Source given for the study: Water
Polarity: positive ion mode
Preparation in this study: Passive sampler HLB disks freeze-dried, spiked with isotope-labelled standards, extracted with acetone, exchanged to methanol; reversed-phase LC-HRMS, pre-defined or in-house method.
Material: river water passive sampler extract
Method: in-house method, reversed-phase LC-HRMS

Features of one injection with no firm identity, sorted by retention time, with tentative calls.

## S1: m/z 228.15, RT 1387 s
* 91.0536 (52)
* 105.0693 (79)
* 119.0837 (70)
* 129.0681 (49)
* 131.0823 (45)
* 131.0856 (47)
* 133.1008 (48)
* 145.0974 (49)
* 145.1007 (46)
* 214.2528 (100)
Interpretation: Unknown.

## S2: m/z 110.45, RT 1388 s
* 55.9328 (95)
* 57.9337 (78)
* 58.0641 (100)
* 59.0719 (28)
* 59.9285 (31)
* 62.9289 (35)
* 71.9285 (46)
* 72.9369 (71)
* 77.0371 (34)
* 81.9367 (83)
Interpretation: No confident match or formula.

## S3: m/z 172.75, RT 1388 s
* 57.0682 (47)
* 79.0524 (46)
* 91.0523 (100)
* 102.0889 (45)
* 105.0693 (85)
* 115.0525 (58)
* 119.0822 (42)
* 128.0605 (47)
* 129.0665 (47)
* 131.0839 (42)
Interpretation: Unassigned.

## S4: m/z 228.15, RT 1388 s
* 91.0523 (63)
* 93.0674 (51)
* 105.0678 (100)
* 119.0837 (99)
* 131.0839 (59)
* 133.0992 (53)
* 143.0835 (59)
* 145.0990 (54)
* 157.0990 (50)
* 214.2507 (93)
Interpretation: No confident match or formula.

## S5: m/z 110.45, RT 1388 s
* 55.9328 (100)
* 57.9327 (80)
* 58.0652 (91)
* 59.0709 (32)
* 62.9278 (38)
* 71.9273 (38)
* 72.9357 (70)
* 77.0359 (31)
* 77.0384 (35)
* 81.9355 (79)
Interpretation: Unknown.

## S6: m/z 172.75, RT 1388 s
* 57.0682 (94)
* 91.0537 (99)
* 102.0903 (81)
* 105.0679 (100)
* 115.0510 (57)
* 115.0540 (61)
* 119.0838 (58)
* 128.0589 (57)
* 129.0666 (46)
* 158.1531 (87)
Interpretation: Unknown.

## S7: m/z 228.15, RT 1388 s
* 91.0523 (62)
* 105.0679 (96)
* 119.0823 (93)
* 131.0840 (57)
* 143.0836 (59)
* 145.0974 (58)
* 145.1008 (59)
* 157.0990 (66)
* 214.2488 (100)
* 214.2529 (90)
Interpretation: Unassigned.

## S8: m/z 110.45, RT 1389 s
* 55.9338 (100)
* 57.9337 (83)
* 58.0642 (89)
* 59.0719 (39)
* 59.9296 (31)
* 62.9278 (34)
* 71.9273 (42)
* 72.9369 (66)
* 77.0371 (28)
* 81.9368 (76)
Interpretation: Not annotated.

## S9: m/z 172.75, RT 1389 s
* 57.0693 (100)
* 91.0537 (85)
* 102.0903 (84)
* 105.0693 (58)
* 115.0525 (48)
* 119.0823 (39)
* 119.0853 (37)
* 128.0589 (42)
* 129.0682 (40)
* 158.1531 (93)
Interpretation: Unknown.

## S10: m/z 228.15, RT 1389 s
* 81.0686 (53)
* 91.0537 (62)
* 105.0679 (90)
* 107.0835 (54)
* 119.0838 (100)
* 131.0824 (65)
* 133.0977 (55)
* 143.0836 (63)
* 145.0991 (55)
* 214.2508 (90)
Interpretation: No confident match or formula.

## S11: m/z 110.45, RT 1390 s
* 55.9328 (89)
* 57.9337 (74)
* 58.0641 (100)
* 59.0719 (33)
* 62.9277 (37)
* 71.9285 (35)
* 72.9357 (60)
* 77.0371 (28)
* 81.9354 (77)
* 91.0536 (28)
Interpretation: Not annotated.

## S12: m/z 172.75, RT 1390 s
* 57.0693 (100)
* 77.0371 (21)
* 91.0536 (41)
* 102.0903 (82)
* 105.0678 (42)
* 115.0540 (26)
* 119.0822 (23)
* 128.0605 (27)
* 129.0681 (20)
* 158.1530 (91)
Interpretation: Not annotated.

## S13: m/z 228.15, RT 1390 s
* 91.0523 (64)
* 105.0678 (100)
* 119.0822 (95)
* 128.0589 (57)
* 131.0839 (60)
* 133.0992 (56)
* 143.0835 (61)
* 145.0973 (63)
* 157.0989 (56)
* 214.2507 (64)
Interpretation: No confident match or formula.

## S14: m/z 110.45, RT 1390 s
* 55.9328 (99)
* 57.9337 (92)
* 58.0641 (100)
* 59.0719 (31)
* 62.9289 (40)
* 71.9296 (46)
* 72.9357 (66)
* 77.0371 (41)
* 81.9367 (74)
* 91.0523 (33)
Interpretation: Not annotated.

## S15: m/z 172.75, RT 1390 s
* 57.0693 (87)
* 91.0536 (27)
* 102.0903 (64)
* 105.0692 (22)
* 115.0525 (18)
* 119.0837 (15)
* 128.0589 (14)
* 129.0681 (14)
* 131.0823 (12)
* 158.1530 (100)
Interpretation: Unassigned.

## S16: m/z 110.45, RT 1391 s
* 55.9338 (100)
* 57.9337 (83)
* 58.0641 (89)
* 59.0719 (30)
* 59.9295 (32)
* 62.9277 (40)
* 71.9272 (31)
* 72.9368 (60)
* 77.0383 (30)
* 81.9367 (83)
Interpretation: Not annotated.

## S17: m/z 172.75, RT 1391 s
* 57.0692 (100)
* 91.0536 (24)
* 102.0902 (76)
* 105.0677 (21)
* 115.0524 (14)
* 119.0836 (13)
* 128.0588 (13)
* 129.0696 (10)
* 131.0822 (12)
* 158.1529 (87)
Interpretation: Unknown.

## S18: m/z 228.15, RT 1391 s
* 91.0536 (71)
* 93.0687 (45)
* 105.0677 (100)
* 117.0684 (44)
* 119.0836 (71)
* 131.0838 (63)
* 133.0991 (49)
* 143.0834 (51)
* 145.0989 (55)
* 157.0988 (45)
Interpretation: No confident match or formula.

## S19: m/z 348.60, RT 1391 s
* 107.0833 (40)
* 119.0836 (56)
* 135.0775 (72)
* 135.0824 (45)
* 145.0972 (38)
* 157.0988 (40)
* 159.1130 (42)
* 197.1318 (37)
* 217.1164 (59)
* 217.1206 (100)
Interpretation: Unknown.

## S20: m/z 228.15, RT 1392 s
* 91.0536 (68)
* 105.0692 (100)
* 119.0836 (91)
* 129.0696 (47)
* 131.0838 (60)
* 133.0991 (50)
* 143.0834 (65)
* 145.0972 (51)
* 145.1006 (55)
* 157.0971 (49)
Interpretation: Low-mass fragments fit 129.0696 C10H9+.

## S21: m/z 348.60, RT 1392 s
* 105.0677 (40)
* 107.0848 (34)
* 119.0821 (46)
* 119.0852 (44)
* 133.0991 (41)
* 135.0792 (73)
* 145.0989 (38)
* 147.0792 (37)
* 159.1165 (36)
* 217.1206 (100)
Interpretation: Low-mass fragments fit 119.0852 C9H11+.

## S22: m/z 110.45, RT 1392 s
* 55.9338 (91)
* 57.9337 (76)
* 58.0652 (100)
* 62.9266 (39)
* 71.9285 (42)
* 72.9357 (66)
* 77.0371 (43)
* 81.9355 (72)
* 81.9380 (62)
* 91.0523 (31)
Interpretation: Unknown.

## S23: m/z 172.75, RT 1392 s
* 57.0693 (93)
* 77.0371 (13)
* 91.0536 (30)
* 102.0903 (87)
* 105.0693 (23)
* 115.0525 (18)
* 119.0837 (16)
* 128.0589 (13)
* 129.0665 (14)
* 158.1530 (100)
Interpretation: Not annotated.

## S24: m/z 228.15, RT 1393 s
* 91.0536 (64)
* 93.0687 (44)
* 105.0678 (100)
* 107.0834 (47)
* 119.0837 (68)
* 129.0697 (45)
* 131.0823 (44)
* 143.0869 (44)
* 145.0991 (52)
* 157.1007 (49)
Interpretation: Low-mass fragments fit 129.0697 C10H9+.

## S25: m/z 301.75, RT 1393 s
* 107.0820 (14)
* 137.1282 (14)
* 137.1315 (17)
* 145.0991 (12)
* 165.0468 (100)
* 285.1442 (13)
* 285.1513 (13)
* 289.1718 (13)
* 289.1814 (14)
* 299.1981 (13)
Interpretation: No annotation.

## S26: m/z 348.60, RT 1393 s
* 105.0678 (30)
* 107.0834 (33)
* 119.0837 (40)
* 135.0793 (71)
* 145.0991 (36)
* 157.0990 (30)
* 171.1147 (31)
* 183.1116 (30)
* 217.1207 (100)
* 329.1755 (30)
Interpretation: Not annotated.

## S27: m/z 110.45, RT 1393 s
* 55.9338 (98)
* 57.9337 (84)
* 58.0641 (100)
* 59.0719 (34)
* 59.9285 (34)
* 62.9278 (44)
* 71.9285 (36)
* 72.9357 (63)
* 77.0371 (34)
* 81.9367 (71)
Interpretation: Unknown.

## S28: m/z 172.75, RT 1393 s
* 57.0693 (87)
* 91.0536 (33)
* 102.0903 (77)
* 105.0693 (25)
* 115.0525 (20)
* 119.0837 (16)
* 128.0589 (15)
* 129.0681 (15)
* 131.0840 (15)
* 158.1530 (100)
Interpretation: Not annotated.

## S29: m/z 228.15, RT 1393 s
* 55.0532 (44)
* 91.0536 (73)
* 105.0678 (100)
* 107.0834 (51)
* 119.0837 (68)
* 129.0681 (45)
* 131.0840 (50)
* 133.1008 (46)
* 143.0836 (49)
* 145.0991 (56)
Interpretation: No confident match or formula.

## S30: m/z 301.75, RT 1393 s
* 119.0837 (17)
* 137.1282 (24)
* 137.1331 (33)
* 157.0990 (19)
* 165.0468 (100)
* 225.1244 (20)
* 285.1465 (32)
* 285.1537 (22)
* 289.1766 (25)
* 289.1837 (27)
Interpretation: Unknown.

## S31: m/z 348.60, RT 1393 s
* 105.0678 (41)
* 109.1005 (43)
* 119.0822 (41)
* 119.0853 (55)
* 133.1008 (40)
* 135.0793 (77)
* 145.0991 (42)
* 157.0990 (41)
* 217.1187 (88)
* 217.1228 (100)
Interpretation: Low-mass fragments fit 119.0853 C9H11+.

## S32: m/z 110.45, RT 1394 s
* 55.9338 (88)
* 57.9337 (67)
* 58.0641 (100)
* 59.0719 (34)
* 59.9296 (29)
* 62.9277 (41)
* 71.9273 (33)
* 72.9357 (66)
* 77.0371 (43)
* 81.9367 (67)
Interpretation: Not annotated.

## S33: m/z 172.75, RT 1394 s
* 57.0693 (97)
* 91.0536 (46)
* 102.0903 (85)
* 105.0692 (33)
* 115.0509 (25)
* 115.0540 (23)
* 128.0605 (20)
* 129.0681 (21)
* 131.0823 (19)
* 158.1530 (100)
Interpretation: No annotation.

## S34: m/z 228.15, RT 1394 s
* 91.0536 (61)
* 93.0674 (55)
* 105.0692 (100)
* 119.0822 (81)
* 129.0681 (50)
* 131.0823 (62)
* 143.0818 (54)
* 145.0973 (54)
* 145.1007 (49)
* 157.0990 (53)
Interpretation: No annotation.
